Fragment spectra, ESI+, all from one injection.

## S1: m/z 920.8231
(920.8232 100%) C57H110NO7+ (precursor);
(903.7964 18%) C57H107O7+ loss of NH3;
(903.7267 3%);
(902.8281 11%);
(885.7861 67%) C57H105O6+ loss of H2O + NH3;
(860.5974 7%);
(651.5508 3%);
(631.5663 2%);
(629.5516 10%);
(621.5215 3%);
(618.6143 14%);
(605.5482 28%) C39H73O4+;
(603.5340 71%) C39H71O4+;
(601.5148 38%);
(600.5991 4%);
(577.5135 3%);
(575.5079 9%) C37H67O4+;
(369.3512 4%) C27H45+
Interpretation: Tentative composition C57H110NO7+. RT = 583 s

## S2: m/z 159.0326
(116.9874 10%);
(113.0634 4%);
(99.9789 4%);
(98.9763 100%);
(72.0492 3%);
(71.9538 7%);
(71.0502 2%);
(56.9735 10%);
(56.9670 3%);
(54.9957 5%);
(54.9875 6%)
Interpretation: Likely inorganic or metal-containing ion. Confidence 0.80. RT = 584 s

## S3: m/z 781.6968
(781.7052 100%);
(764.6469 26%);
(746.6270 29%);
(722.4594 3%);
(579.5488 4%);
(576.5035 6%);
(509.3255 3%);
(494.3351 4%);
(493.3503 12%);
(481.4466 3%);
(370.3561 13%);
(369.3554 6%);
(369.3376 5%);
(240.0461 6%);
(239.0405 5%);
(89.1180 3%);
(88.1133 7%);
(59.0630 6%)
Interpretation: Fragments with one fitting formula: 88.1133 C5H14N+. RT = 590 s

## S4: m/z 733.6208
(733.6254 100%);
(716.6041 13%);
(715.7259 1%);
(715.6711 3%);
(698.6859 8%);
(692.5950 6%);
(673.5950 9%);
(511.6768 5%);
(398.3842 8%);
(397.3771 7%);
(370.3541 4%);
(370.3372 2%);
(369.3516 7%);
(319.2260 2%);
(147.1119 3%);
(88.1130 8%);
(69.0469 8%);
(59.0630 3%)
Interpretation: Fragments with one fitting formula: 147.1119 C6H15N2O2+, 88.1130 C5H14N+. RT = 593 s

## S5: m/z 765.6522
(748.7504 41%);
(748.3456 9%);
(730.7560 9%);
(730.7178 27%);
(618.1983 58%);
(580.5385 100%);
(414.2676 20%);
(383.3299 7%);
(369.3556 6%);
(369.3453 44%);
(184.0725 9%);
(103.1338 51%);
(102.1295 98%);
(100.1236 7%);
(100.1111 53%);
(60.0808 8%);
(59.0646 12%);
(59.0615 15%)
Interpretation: Fragments with one fitting formula: 100.1111 C6H14N+, 60.0808 C3H10N+, 59.0615 C2H7N2+. RT = 593 s

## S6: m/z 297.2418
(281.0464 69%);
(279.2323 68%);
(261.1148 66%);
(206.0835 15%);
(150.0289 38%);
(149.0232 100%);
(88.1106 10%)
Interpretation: Ion C18H33O3+, likely [M+H]+ of C18H32O3; structure open. RT = 595 s

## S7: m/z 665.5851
(665.5807 48%) C45H77O3+ (precursor);
(648.7178 3%);
(648.6820 10%);
(648.5443 3%);
(545.3392 4%);
(383.3259 7%);
(371.3556 5%);
(370.3490 14%);
(369.3505 100%) C27H45+;
(297.2415 14%) C18H33O3+;
(295.2263 5%) C18H31O3+;
(279.2261 3%);
(277.2302 4%);
(259.2404 4%);
(175.1440 3%);
(161.1308 4%);
(135.1177 4%);
(81.0721 3%)
Interpretation: Tentative composition C45H77O3+. Another ion of the same compound would help confirm this. Confidence 0.51. RT = 595 s

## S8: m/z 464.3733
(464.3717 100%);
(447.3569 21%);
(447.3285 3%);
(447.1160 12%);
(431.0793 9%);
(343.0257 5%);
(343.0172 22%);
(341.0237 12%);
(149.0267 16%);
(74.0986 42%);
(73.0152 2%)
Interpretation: Tentative composition C28H50NO4+. A better scan would help confirm this. RT = 597 s

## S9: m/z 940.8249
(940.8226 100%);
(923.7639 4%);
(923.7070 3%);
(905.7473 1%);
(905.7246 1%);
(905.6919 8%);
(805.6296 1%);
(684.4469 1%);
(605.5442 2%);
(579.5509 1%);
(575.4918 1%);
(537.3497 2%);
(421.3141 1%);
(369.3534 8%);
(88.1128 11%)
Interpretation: The ion is C60H108NO6+. The selected precursor is its M+2 isotope peak. RT = 601 s

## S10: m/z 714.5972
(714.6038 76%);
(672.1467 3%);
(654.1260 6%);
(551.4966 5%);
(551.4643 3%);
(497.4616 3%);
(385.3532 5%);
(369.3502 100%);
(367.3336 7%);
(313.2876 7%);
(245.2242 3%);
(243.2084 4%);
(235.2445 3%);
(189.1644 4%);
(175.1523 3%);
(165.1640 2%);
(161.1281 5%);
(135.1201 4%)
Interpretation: Formula candidates: C40H80N3O7+ (80% of fragment height). RT = 605 s

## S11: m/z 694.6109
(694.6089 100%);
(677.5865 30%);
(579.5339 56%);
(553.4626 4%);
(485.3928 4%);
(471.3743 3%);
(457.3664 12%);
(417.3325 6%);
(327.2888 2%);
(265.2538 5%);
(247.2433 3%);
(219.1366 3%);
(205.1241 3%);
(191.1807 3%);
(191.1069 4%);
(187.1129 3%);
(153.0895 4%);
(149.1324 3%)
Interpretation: Formula candidates: C41H80N3O5+ (87% of fragment height). Losses from the precursor: NH3 to 677.5865. RT = 610 s

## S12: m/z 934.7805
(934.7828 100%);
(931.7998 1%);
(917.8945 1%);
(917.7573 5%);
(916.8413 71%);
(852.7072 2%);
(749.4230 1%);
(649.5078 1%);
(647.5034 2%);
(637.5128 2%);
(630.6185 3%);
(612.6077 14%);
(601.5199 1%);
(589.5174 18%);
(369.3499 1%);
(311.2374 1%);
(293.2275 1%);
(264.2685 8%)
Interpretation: Tentative composition C60H102NO6+. The selected precursor is its M+2 isotope peak. RT = 614 s

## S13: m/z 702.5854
(702.5849 43%) C47H76NO3+ (precursor);
(685.5545 88%) C47H73O3+ loss of NH3;
(369.3513 100%) C27H45+;
(367.3372 2%);
(317.2134 2%);
(287.2750 2%);
(273.2524 3%);
(259.2346 2%);
(245.2230 2%);
(243.2120 3%);
(215.1808 1%);
(193.1932 2%);
(179.1774 1%);
(175.1490 3%);
(161.1299 3%);
(149.1311 2%);
(147.1174 3%);
(135.1199 2%)
Interpretation: A weak lead: CE 20:6;O, C47H72O3, [M+NH4]+. Confidence 0.59. RT = 615 s

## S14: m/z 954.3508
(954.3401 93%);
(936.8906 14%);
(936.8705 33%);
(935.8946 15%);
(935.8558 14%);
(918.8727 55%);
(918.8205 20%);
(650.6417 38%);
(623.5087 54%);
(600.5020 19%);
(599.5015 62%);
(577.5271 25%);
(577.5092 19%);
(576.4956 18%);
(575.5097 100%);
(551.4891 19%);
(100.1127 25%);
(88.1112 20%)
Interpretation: Fragments with one fitting formula: 100.1127 C6H14N+, 88.1112 C5H14N+. RT = 617 s

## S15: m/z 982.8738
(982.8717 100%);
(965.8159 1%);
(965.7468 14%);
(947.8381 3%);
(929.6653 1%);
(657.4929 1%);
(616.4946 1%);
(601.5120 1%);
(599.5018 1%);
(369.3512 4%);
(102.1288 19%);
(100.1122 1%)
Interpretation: Losses from the precursor: H2O + NH3 to 947.8381. Fragments with one fitting formula: 102.1288 C6H16N+. RT = 617 s

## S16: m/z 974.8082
(957.8367 38%);
(957.7896 48%) C63H105O6+ loss of NH3;
(956.8655 16%);
(869.8393 21%);
(701.6077 24%) C45H81O5+;
(653.5476 31%) C43H73O4+;
(647.4992 29%);
(629.5425 97%);
(627.5377 18%) C41H71O4+;
(614.8927 82%);
(613.8852 100%);
(612.8828 26%);
(591.4985 18%) C37H67O5+;
(576.4924 18%);
(575.4946 17%);
(116.1435 25%);
(88.1141 33%);
(74.0986 48%)
Interpretation: Tentative composition C63H108NO6+. Likely class: Glycerolipids. Confidence 0.76. RT = 627 s

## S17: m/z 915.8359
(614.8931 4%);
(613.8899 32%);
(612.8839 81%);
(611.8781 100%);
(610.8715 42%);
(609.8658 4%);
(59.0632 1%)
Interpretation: Tentative composition C59H111O6+. Another ion of the same compound would help confirm this. Some main peaks are unassigned, so the spectrum may be mixed. RT = 629 s

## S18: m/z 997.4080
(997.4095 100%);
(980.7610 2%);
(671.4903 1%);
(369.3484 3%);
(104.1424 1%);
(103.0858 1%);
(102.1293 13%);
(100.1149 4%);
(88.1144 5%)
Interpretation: Fragments with one fitting formula: 103.0858 C4H11N2O+, 102.1293 C6H16N+. RT = 632 s

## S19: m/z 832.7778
(815.8603 10%);
(815.7957 9%);
(815.7471 37%) C53H99O5+ loss of NH3;
(772.5591 81%);
(601.5222 16%);
(573.4852 15%);
(563.5463 9%);
(561.5236 28%) C37H69O3+;
(559.5098 76%) C37H67O3+;
(537.5219 35%) C35H69O3+;
(535.5076 100%) C35H67O3+;
(533.4935 35%) C35H65O3+;
(490.4057 26%);
(489.3896 12%);
(369.3547 13%) C27H45+;
(344.1974 12%);
(343.1964 20%);
(237.1126 9%) C13H17O4+
Interpretation: Tentative composition C53H102NO5+. RT = 634 s

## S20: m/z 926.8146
(926.8122 100%) C59H108NO6+ (precursor);
(923.8422 1%);
(909.7842 14%);
(908.8760 1%);
(891.7716 1%);
(653.5469 11%) C43H73O4+;
(631.5618 1%);
(629.5479 6%) C41H73O4+;
(627.5316 13%) C41H71O4+;
(625.5161 3%) C41H69O4+;
(605.5475 7%) C39H73O4+;
(603.5308 9%);
(601.5181 2%) C39H69O4+;
(599.4978 5%);
(579.5266 1%);
(577.5161 13%) C37H69O4+;
(339.2890 1%) C21H39O3+;
(315.2678 1%) C22H35O+
Interpretation: The ion is C59H108NO6+. Likely class: Glycerolipids. Confidence 1.00. RT = 635 s

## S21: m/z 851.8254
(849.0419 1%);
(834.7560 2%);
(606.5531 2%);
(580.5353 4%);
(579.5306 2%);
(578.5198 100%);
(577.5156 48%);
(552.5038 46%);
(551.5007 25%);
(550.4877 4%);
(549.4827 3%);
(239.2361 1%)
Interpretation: Tentative composition C54H108NO5+. The selected precursor is its M+1 isotope peak. RT = 639 s

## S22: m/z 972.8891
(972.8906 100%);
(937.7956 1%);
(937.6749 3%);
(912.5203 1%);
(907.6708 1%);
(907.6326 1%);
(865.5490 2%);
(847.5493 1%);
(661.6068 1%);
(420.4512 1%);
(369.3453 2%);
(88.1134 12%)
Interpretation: Tentative composition C62H118NO6+. Confidence 0.59. RT = 644 s

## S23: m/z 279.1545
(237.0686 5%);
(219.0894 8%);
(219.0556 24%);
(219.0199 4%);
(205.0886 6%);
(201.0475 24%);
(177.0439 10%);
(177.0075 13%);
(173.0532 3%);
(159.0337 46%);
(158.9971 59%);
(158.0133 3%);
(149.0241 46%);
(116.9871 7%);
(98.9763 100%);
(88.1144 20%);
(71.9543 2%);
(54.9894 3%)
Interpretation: Reads as calcium adduct ion (CaC10H27N2O4+). Confidence 0.73. RT = 668 s

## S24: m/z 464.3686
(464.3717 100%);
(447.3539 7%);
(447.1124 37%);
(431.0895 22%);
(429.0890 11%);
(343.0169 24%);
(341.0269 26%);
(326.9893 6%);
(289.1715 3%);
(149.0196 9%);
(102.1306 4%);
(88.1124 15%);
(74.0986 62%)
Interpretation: Tentative composition C28H50NO4+. A better scan would help confirm this. Some main peaks are unassigned, so the spectrum may be mixed. RT = 669 s

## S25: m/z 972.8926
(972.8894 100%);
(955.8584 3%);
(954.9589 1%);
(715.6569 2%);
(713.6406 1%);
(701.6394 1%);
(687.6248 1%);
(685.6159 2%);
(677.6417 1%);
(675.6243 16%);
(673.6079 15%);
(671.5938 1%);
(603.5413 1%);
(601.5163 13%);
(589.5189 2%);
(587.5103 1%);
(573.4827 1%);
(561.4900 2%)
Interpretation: The ion is C62H118NO6+. RT = 678 s

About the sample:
Source: Rattus norvegicus
Treatment: caloric restriction 40%
Genotype: low capacity runner
Feeding state: Fast
Method: reversed phase LC-QTOF
Time: 52 weeks of diet
Material: plasma
Project: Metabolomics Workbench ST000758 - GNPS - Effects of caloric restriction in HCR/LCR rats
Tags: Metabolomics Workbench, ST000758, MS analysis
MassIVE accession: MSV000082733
